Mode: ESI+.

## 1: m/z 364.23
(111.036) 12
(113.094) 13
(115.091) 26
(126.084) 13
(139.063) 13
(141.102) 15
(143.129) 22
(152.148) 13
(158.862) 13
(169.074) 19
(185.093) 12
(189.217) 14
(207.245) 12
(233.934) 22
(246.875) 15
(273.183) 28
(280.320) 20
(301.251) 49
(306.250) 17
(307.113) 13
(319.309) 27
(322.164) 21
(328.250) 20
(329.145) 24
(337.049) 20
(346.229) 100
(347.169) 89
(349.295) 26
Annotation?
Low-mass fragments fit 143.129 C6H15N4+, 141.102 C7H13N2O+. Eluted at 49 s.

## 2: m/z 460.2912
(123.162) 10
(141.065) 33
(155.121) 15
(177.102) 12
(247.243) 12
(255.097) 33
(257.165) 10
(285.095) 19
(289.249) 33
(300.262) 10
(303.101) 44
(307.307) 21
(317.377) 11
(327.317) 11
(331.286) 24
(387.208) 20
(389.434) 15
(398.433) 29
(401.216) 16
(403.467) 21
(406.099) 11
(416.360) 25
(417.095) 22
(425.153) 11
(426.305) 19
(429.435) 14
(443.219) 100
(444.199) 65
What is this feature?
Low-mass fragments fit 141.065 C6H9N2O2+. Eluted at 112 s.

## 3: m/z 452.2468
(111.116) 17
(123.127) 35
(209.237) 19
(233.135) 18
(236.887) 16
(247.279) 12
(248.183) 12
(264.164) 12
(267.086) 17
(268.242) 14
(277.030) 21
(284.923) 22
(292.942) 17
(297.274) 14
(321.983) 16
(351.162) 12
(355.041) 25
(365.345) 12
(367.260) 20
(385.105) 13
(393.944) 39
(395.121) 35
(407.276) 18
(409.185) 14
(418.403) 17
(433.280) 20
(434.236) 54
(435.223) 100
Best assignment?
Low-mass fragments fit 111.116 C8H15+. Eluted at 124 s.

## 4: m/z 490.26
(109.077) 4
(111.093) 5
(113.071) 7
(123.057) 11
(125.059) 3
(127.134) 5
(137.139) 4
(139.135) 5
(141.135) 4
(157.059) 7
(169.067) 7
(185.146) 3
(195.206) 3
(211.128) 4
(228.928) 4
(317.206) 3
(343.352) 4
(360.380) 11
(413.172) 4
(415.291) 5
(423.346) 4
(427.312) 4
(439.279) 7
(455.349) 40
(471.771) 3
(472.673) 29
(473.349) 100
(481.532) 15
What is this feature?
Low-mass fragments fit 157.059 C6H9N2O3+, 113.071 C5H9N2O+. Eluted at 192 s.

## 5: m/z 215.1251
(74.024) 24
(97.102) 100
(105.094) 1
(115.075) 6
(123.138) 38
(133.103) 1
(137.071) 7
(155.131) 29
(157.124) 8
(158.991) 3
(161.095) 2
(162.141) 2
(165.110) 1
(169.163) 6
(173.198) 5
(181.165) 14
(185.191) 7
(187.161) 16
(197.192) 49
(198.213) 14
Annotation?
Unassigned. Eluted at 272 s.

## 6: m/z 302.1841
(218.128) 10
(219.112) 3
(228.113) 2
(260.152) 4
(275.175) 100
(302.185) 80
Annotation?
No confident match or formula. Eluted at 444 s.

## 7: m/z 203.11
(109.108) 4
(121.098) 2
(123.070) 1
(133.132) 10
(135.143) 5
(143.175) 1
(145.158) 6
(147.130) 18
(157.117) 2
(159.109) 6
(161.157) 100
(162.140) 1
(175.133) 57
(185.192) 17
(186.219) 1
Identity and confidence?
No annotation. Eluted at 480 s.

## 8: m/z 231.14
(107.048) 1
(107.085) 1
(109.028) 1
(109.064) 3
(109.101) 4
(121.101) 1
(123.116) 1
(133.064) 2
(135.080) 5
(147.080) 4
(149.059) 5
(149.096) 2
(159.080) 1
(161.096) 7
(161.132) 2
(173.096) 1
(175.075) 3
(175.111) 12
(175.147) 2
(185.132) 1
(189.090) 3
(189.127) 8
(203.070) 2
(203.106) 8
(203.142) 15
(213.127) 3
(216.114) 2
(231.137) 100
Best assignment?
Low-mass fragments fit 123.116 C9H15+, 109.101 C8H13+. Eluted at 487 s.

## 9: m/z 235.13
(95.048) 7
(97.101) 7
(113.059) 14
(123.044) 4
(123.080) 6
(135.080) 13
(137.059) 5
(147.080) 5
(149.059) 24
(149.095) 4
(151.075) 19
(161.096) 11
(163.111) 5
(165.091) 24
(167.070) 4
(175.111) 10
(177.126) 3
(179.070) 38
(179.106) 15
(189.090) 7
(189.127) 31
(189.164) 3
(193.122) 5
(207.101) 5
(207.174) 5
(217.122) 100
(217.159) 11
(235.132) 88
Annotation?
Low-mass fragments fit 163.111 C11H15O+, 123.080 C8H11O+, 113.059 C6H9O2+, 97.101 C7H13+. Eluted at 498 s.

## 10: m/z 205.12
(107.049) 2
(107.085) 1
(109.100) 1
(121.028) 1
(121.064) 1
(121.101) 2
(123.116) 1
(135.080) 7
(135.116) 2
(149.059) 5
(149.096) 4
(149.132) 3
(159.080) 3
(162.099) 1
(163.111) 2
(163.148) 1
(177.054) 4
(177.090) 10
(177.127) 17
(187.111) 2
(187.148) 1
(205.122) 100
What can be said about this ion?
Low-mass fragments fit 163.111 C11H15O+, 149.132 C11H17+, 149.096 C10H13O+, 135.116 C10H15+, 135.080 C9H11O+, 121.101 C9H13+, 107.085 C8H11+. Eluted at 555 s.

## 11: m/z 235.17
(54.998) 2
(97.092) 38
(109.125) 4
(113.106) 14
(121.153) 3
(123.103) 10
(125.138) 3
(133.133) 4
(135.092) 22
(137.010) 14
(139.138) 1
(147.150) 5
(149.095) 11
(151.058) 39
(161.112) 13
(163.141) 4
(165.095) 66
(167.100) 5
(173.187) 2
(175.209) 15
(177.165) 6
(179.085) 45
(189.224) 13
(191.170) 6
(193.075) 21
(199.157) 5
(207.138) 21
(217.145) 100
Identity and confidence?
No annotation. Eluted at 623 s.

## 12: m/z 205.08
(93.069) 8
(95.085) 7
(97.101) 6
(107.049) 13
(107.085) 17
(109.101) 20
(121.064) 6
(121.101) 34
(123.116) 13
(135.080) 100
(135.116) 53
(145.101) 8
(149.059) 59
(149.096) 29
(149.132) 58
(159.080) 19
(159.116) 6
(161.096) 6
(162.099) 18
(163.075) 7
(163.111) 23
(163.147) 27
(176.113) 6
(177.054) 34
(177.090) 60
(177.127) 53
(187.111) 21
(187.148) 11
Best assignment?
Low-mass fragments fit 145.101 C11H13+, 93.069 C7H9+. Eluted at 637 s.

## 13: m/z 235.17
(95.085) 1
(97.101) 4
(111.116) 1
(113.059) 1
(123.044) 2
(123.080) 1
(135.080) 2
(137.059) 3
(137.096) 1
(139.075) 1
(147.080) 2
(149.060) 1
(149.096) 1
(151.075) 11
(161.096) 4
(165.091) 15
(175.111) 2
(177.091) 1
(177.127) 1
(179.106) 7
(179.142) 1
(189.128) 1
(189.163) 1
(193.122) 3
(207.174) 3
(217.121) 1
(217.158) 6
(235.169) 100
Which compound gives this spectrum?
Low-mass fragments fit 149.096 C10H13O+, 135.080 C9H11O+, 123.044 C7H7O2+, 113.059 C6H9O2+, 111.116 C8H15+, 97.101 C7H13+, 95.085 C7H11+. Eluted at 684 s.

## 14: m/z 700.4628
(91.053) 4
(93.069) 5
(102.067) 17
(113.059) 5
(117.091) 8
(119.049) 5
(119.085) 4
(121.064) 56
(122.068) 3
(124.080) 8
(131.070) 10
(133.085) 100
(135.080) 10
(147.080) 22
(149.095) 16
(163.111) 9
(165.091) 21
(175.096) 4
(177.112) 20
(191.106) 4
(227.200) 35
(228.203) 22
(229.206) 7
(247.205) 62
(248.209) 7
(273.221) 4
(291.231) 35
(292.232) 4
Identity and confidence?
Low-mass fragments fit 163.111 C11H15O+, 149.095 C10H13O+, 135.080 C9H11O+, 133.085 C6H13O3+, 121.064 C8H9O+, 117.091 C6H13O2+. Often a marker: 133.085 (polyethylene glycol unit); isomers are possible. Eluted at 735 s.

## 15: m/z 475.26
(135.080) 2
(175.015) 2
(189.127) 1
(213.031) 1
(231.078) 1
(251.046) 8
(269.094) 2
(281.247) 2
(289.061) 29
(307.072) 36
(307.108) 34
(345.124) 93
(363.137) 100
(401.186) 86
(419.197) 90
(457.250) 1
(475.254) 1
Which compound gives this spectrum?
Unassigned. Eluted at 1143 s.

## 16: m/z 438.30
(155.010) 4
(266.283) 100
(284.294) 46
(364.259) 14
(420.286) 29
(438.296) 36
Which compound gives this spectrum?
No confident match or formula. Eluted at 1256 s.

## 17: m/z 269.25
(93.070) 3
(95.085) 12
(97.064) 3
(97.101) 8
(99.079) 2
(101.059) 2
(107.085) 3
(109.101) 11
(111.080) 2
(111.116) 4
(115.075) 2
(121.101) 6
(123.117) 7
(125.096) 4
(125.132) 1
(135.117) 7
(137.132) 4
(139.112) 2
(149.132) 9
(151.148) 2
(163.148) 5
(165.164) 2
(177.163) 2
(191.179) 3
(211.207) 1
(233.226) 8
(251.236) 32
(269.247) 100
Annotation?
Unknown. Eluted at 1350 s.

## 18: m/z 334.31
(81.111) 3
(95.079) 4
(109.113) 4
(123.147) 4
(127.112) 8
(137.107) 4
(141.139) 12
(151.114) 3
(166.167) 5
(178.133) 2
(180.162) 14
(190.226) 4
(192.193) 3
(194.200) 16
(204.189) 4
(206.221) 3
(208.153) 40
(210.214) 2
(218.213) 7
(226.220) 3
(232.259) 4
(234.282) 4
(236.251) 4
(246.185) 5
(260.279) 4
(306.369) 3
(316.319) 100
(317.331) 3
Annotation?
Low-mass fragments fit 127.112 C8H15O+. Eluted at 1382 s.

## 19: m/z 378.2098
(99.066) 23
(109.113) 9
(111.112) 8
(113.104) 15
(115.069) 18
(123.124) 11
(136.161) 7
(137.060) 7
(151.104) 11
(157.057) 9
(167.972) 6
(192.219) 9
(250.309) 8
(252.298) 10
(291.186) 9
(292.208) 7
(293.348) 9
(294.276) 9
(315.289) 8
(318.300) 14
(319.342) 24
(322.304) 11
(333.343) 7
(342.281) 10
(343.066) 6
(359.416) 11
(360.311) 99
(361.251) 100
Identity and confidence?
Low-mass fragments fit 137.060 C8H9O2+, 99.066 C3H7N4+. Eluted at 1655 s.

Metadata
Species: Homo sapiens
Instrument: LTQ Orbitrap Velos
Extract: MPLEx chloroform phase (lipids)
Material: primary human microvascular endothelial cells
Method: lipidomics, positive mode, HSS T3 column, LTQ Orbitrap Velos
Time: 0 h
Treatment: icMERS-CoV infection
Dataset: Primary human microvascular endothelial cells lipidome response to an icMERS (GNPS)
